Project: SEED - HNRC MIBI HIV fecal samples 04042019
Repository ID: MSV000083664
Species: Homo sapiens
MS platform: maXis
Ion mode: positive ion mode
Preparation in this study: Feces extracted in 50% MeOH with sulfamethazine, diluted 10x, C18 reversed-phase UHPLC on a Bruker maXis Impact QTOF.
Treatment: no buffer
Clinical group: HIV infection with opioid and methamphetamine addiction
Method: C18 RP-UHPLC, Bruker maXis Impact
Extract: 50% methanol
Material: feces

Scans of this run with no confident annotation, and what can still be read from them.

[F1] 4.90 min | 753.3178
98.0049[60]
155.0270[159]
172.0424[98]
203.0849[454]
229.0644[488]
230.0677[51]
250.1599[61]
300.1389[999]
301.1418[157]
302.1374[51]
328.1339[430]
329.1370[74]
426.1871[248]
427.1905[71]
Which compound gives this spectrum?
Tentatively CC(C)C(NC(=O)N(C)Cc1csc(C(C)(O)CO)n1)C(=O)NC(Cc1ccccc1)CC(O)C(Cc1ccccc1)NC(=O)OCc1cncs1 (C37H48N6O7S2, [M+H]+). Likely class: Carboxylic acids and derivatives.
Possible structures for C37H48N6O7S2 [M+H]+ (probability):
- CC(C)C(NC(=O)N(C)Cc1csc(C(C)(O)CO)n1)C(=O)NC(Cc1ccccc1)CC(O)C(Cc1ccccc1)NC(=O)OCc1cncs1 (63%)
- CC(C)C(NC(=O)N(C)Cc1csc(C(C)(C)OO)n1)C(=O)NC(Cc1ccccc1)CC(O)C(Cc1ccccc1)NC(=O)OCc1cncs1 (8%)
- not listed (29%)
Peak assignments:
- 172.0424 C7H10NO2S+
- 155.0270 C6H7N2OS+
- 98.0049 C4H4NS+

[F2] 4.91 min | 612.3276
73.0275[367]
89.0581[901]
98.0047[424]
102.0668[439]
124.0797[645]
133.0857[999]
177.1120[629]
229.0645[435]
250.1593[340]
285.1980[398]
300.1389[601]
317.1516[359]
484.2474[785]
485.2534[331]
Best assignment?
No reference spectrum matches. No formula scored well. Fragments with one fitting formula: 73.0275 C3H5O2+.

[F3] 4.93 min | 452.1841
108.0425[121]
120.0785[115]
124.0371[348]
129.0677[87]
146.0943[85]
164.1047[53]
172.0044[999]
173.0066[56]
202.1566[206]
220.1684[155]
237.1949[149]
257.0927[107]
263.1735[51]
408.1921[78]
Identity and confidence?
Ion formula probably C21H30N3O6S+. Likely class: Benzene and substituted derivatives.
Peak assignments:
- 408.1921 C20H30N3O4S+ (loss of CO2)
- 263.1735 C15H23N2O2+
- 257.0927 C14H13N2O3+
- 237.1949 C14H25N2O+
- 220.1684 C14H22NO+

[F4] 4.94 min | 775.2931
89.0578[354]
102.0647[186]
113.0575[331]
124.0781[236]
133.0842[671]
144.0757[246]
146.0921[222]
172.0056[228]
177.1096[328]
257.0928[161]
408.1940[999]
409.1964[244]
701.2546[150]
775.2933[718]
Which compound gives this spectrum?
Tentatively CC(C)C(NC(=O)N(C)Cc1csc(C(C)(O)CO)n1)C(=O)NC(Cc1ccccc1)CC(O)C(Cc1ccccc1)NC(=O)OCc1cncs1 (C37H48N6O7S2, [M+Na]+). Likely class: Carboxylic acids and derivatives. Another ion of the same compound would help confirm this.
Peak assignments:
- 775.2933 C37H48N6NaO7S2+ precursor
- 172.0056 C6H6NO3S+
- 146.0921 C5H12N3O2+
- 144.0757 C5H10N3O2+

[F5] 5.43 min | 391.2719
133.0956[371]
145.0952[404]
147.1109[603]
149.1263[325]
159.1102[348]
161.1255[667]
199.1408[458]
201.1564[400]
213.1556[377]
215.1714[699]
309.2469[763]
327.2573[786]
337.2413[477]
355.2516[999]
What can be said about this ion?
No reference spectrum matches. No formula scored well. Losses from the precursor: 2 H2O to 355.2516, 3 H2O to 337.2413, CH2O2 + H2O to 327.2573. Fragments with one fitting formula: 133.0956 C5H13N2O2+.

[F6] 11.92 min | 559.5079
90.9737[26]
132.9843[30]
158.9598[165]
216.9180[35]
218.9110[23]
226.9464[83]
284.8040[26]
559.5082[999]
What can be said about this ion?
Reads as inorganic or metal-containing ion.

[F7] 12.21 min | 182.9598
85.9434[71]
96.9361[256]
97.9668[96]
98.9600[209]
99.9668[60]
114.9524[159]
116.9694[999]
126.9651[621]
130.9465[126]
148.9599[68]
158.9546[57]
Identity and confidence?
Reads as inorganic or metal-containing ion.

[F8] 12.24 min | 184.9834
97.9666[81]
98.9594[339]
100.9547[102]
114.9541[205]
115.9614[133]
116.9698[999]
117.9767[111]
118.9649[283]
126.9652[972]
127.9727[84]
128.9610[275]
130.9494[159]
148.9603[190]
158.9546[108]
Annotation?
Reads as inorganic or metal-containing ion.

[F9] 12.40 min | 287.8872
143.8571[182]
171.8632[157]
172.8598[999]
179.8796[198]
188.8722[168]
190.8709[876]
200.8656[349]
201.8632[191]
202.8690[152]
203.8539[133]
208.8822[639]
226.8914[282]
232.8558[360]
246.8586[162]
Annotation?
Reads as inorganic or metal-containing ion.

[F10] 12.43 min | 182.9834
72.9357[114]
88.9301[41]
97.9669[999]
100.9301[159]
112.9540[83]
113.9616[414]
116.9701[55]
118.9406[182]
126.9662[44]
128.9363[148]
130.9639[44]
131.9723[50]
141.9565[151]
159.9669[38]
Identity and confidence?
Reads as inorganic or metal-containing ion.

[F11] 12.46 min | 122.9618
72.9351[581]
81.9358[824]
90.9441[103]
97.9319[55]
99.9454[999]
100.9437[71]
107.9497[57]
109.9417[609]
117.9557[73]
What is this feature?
Reads as inorganic or metal-containing ion.
